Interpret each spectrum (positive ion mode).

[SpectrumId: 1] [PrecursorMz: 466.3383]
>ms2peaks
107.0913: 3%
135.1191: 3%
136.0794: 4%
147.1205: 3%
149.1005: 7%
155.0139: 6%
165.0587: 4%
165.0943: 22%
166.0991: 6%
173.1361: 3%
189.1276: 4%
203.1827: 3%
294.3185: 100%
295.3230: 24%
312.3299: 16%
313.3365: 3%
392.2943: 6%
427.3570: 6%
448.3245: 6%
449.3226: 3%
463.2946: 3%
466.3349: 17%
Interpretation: Candidate ion formulas, none certain: C27H48NO3S+ (82% of fragment height). If right, neutral C27H47NO3S, [M+H]+. tR 446 s.

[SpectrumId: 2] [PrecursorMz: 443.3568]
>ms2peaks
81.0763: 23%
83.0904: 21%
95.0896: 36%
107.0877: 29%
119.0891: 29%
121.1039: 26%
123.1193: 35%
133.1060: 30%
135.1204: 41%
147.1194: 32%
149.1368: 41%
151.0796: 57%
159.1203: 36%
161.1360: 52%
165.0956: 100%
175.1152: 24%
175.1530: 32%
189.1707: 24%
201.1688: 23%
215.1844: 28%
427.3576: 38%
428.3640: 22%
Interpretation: Candidate ion formulas, none certain: C26H51O3S+ (57% of fragment height). tR 458 s.

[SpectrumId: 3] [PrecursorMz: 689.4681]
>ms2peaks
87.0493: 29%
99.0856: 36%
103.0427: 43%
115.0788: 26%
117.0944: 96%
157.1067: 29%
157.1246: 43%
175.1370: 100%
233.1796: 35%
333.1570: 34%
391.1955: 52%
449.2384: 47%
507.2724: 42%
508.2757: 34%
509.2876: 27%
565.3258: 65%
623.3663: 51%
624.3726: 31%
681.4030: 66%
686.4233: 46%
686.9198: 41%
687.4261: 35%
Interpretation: Unassigned. tR 479 s.

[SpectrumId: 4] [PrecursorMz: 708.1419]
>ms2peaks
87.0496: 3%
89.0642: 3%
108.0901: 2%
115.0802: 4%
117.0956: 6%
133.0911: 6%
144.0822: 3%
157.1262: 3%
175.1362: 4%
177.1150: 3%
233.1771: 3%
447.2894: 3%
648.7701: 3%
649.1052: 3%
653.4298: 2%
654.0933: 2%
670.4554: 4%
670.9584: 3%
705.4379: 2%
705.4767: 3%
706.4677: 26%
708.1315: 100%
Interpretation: No annotation. tR 544 s.

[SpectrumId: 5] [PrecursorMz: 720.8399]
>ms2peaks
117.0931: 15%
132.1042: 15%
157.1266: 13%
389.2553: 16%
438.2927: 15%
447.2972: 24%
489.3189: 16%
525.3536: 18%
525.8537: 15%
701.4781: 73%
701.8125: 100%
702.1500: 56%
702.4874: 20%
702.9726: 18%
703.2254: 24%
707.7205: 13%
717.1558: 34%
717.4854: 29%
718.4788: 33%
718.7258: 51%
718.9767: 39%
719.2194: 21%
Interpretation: Unknown. tR 678 s.

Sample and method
Organism: Mus musculus
Instrument: impact
Study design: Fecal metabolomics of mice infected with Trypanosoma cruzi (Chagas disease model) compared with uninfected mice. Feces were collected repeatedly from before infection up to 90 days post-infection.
Method: LC-MS C18 positive ESI, maXis Impact
Health: healthy
Extract: 50% methanol
Time: day 64 post-infection
Material: feces
Infection phase: post
Treatment: uninfected control
Latitude and longitude as deposited: 32.84 N, 117.26 W
